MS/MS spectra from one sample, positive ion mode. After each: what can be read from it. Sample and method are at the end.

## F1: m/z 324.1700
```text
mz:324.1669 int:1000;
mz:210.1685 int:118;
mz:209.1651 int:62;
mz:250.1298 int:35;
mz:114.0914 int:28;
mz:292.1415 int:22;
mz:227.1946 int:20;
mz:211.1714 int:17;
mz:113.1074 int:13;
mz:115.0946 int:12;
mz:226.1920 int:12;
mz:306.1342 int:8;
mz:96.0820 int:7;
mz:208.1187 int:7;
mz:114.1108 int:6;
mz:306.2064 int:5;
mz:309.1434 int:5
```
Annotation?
Precursor loses H3PO4 to 226.1920. Fragments with one fitting formula: 114.0914 C6H12NO+, 113.1074 C6H13N2+. No formula scored well. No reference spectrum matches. Eluted at 313 s.

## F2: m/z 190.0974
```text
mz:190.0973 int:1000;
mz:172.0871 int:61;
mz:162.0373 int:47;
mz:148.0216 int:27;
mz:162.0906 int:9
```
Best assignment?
Ion formula probably C10H12N3O+. Eluted at 549 s.

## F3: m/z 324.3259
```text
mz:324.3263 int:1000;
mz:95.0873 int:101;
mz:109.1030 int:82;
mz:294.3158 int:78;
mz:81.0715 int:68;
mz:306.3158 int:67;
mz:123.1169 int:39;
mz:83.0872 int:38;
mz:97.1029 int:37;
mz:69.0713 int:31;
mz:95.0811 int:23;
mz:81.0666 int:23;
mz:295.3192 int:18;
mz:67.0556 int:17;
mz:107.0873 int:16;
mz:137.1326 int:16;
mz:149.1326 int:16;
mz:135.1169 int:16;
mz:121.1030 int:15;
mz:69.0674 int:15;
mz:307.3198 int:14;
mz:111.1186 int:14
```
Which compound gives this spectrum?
Ion formula C21H42NO+; adduct and structure open. This ion alone may not settle the call. Eluted at 574 s.

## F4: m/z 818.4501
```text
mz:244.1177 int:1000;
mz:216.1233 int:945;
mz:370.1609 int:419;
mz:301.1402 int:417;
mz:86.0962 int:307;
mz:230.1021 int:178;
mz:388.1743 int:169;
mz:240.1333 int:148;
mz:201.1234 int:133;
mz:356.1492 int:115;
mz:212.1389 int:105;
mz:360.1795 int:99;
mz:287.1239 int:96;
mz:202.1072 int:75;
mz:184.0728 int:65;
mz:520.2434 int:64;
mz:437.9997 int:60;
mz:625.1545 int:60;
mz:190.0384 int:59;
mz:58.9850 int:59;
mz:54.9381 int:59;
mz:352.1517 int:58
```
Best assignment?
Fragments with one fitting formula: 86.0962 C5H12N+. No formula scored well. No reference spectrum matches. Eluted at 660 s.

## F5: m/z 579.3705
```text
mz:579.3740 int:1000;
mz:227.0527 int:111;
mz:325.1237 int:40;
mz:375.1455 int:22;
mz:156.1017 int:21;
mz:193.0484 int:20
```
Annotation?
Ion formula probably C27H56NaO11+. This ion alone may not settle the call. (p = 0.67). Eluted at 719 s.

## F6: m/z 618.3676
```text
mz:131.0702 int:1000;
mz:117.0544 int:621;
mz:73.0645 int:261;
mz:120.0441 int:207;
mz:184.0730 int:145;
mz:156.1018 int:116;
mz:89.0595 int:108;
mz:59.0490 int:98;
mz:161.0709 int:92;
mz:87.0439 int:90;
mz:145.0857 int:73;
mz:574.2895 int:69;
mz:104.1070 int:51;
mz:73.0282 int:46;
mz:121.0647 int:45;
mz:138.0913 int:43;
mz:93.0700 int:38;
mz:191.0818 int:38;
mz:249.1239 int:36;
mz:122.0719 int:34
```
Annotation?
Fragments with one fitting formula: 156.1018 C8H14NO2+, 145.0857 C7H13O3+, 131.0702 C6H11O3+, 117.0544 C5H9O3+, 104.1070 C5H14NO+, 89.0595 C4H9O2+, 87.0439 C4H7O2+, 73.0645 C4H9O+, 59.0490 C3H7O+. No formula scored well. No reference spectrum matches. Eluted at 719 s.

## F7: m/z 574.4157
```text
mz:117.0546 int:1000 = C5H9O3+;
mz:133.0860 int:524 = C6H13O3+;
mz:131.0701 int:477 = C6H11O3+;
mz:75.0439 int:395 = C3H7O2+;
mz:73.0646 int:356 = C4H9O+;
mz:59.0486 int:203 = C3H7O+;
mz:556.3579 int:202;
mz:145.0860 int:201 = C7H13O3+;
mz:57.0329 int:190 = C3H5O+;
mz:170.1174 int:185 = C9H16NO2+;
mz:115.0752 int:173 = C6H11O2+;
mz:184.0732 int:157 = C9H12O4+•;
mz:122.0708 int:154;
mz:103.0388 int:127 = C4H7O3+;
mz:486.3089 int:125;
mz:104.1072 int:116;
mz:117.0905 int:114 = C6H13O2+;
mz:89.0594 int:100 = C4H9O2+;
mz:455.1130 int:86;
mz:112.0768 int:84;
mz:97.0643 int:83 = C6H9O+;
mz:73.0281 int:62 = C3H5O2+
```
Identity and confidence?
C27H60NO11+; most likely C27H56O11 as [M+NH4]+. No structure assigned. This scan alone may not settle the call. (p = 0.86). Eluted at 720 s.

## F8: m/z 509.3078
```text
mz:243.1202 int:1000 = C10H20NaO5+;
mz:155.0680 int:835 = C6H12NaO3+;
mz:171.0627 int:721 = C6H12NaO4+;
mz:199.0941 int:509 = C8H16NaO4+;
mz:215.0890 int:444 = C8H16NaO5+;
mz:232.0918 int:443;
mz:421.2291 int:412;
mz:127.0361 int:395 = C4H8NaO3+;
mz:245.1000 int:259 = C9H18NaO6+;
mz:422.2343 int:257;
mz:454.2288 int:221;
mz:184.0741 int:206;
mz:111.0422 int:195 = C4H8NaO2+
```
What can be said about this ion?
Ion formula probably C26H46NaO8+. (p = 0.58). Eluted at 880 s.

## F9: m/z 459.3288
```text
mz:459.3293 int:1000 = C23H48NaO7+ precursor;
mz:261.1307 int:15 = C10H22NaO6+;
mz:427.3022 int:7 = C22H44NaO6+ loss of CH4O;
mz:236.1490 int:7
```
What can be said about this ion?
[M+Na]+ of C23H48O7; a weak lead is CCCCCCCCCCCOCCOCCOCCOCCOCCOCCO or something close to it. This ion alone may not settle the call. (p = 0.52). Eluted at 1024 s.

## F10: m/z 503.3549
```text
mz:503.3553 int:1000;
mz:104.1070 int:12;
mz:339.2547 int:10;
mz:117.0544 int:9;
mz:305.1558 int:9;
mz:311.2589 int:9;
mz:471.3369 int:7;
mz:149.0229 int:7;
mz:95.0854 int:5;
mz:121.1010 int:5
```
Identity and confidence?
Ion formula C25H52NaO8+; adduct and structure open. This ion alone may not settle the call. Eluted at 1029 s.

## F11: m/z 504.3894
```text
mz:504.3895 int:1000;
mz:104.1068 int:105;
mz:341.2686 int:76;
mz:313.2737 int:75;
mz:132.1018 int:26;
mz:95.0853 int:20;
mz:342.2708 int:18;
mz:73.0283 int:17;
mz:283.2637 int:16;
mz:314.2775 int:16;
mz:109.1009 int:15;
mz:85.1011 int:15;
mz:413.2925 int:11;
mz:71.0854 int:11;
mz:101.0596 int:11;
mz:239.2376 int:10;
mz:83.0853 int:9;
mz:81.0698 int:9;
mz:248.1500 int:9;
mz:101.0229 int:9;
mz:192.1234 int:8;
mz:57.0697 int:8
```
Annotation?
Ranked ion formulas (unconfirmed): C27H54NO7+ (84% of fragment height). If C27H54NO7+: main product ions: 341.2686 C20H37O4+, 313.2737 C19H37O3+, 283.2637 C18H35O2+, 248.1500 C11H22NO5+, 239.2376 C16H31O+, 192.1234 C8H18NO4+, 109.1009 C8H13+, 101.0596 C5H9O2+, 101.0229 C4H5O3+, 95.0853 C7H11+, 85.1011 C6H13+, 83.0853 C6H11+, 81.0698 C6H9+, 73.0283 C3H5O2+, 71.0854 C5H11+, 57.0697 C4H9+. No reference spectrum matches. Eluted at 1090 s.

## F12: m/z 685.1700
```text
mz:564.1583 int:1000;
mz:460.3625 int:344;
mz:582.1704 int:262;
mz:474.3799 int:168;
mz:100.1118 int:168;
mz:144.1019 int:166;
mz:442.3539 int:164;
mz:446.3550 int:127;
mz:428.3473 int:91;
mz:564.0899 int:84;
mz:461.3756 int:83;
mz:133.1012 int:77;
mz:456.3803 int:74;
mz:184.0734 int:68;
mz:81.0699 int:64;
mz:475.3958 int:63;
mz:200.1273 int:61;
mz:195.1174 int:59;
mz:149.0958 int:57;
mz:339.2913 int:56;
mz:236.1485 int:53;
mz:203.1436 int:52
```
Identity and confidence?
Fragments with one fitting formula: 149.0958 C10H13O+, 144.1019 C7H14NO2+, 133.1012 C10H13+, 100.1118 C6H14N+, 81.0699 C6H9+. No formula scored well. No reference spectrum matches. Eluted at 1261 s.

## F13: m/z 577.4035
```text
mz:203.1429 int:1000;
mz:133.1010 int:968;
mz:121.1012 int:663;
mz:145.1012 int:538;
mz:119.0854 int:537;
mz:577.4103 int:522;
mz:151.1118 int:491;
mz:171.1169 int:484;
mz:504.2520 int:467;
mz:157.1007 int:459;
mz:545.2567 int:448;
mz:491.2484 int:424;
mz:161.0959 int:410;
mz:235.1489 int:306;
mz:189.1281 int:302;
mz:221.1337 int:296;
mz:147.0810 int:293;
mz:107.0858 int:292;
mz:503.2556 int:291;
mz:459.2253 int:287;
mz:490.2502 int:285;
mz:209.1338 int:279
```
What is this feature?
Fragments with one fitting formula: 171.1169 C13H15+, 157.1007 C12H13+, 151.1118 C10H15O+, 145.1012 C11H13+, 133.1010 C10H13+, 121.1012 C9H13+, 119.0854 C9H11+, 107.0858 C8H11+. No formula scored well. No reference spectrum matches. Eluted at 1285 s.

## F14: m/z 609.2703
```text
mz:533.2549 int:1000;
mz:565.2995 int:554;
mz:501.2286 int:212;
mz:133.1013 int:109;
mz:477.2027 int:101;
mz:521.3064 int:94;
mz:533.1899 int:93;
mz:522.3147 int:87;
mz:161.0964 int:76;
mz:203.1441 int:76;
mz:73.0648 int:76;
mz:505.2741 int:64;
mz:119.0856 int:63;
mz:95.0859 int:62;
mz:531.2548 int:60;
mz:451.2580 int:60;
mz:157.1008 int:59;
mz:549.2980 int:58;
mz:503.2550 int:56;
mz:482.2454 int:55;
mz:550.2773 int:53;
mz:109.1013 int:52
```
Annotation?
Fragments with one fitting formula: 157.1008 C12H13+, 133.1013 C10H13+, 119.0856 C9H11+, 109.1013 C8H13+, 95.0859 C7H11+, 73.0648 C4H9O+. No formula scored well. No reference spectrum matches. Eluted at 1307 s.

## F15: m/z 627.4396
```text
mz:567.2229 int:1000;
mz:157.1013 int:802 = C12H13+;
mz:163.1124 int:688 = C11H15O+;
mz:133.1012 int:654 = C10H13+;
mz:151.1118 int:577 = C10H15O+;
mz:207.1375 int:532 = C13H19O2+;
mz:189.1276 int:491 = C13H17O+;
mz:599.2067 int:468;
mz:121.1009 int:406 = C9H13+;
mz:123.0804 int:404 = C8H11O+;
mz:145.1012 int:374 = C11H13+;
mz:125.0597 int:369 = C7H9O2+;
mz:119.0856 int:356 = C9H11+;
mz:73.0645 int:334 = C4H9O+;
mz:149.0960 int:326 = C10H13O+;
mz:171.1166 int:315 = C13H15+;
mz:209.1317 int:313 = C16H17+;
mz:105.0695 int:290 = C8H9+;
mz:159.1180 int:283;
mz:485.1544 int:280;
mz:161.0959 int:279 = C11H13O+;
mz:197.1341 int:272
```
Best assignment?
Ion formula C42H59O4+; adduct and structure open. Class: Prenol lipids. (p = 0.99). Eluted at 1326 s.

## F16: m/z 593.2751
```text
mz:503.2440 int:1000 = C32H31N4O2+ loss of C3H6O3;
mz:533.2549 int:847 = C33H33N4O3+ loss of C2H4O2;
mz:549.2873 int:347 = C34H37N4O3+ loss of CO2;
mz:561.2875 int:280;
mz:461.2348 int:189 = C32H31NO2+•;
mz:133.1007 int:164 = C10H13+;
mz:460.2326 int:127;
mz:229.1589 int:114 = C16H21O+;
mz:547.2846 int:94;
mz:121.1007 int:93 = C9H13+;
mz:119.0844 int:91;
mz:161.0962 int:90 = C11H13O+;
mz:149.0951 int:80;
mz:131.0851 int:74 = C10H11+;
mz:159.1163 int:67 = C12H15+;
mz:171.1162 int:67 = C13H15+;
mz:147.0802 int:65 = C10H11O+;
mz:534.2673 int:53;
mz:203.1426 int:52 = C14H19O+;
mz:145.1010 int:52 = C11H13+;
mz:189.1268 int:47 = C13H17O+;
mz:456.7344 int:47
```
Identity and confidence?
Ion formula probably C35H37N4O5+. (p = 0.57). Eluted at 1350 s.

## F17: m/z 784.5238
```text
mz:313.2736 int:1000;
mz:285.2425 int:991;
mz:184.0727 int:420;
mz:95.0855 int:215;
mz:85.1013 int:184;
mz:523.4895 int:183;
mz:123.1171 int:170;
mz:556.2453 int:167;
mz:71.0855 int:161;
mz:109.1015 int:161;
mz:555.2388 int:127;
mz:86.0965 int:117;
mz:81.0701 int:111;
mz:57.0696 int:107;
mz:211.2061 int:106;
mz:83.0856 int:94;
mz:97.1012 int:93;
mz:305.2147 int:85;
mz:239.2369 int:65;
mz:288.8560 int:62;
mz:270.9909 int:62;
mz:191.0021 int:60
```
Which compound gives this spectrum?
Fragments with one fitting formula: 123.1171 C9H15+, 109.1015 C8H13+, 97.1012 C7H13+, 95.0855 C7H11+, 86.0965 C5H12N+, 85.1013 C6H13+, 83.0856 C6H11+, 81.0701 C6H9+, 71.0855 C5H11+, 57.0696 C4H9+. No formula scored well. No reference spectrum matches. Eluted at 1420 s.

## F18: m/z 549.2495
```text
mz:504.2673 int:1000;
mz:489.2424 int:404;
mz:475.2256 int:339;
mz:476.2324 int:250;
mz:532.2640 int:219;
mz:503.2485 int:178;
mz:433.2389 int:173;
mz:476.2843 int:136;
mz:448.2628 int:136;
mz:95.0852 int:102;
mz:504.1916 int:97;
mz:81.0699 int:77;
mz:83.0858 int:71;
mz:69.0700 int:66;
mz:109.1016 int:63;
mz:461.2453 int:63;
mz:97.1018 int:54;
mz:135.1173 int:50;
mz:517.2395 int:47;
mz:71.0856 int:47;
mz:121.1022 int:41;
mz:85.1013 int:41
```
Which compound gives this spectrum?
Fragments with one fitting formula: 109.1016 C8H13+, 95.0852 C7H11+, 83.0858 C6H11+, 81.0699 C6H9+, 69.0700 C5H9+. No formula scored well. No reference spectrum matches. Eluted at 1442 s.

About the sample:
Source given for the study: environmental samples
Instrument: Q Exactive
Preparation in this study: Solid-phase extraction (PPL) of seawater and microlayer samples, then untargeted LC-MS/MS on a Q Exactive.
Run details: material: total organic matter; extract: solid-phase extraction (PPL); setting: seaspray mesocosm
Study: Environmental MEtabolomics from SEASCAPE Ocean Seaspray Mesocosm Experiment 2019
